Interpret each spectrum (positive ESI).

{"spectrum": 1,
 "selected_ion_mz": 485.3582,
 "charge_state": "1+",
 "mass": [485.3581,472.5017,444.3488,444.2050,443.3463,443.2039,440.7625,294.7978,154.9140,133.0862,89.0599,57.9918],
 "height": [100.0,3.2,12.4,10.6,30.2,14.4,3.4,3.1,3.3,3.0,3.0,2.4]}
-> By mass alone: 133.0862 C6H13O3+, 89.0599 C4H9O2+. It comes off at 9.0 min.

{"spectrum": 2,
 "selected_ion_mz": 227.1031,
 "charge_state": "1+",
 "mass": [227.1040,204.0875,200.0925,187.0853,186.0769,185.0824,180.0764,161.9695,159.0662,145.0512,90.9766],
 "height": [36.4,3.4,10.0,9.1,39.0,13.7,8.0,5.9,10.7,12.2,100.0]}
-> By mass alone: 159.0662 C8H7N4+, 145.0512 C7H5N4+. It comes off at 9.4 min.

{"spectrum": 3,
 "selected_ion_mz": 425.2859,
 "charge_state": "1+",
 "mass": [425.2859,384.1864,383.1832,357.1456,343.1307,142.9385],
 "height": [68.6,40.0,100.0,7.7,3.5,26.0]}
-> Best ion formula, uncertain: C22H42NaO6+. Some main peaks are unassigned, so the spectrum may be mixed. It comes off at 9.7 min.

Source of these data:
Species: Mandrillus sphinx
Instrument: Q Exactive
Sample: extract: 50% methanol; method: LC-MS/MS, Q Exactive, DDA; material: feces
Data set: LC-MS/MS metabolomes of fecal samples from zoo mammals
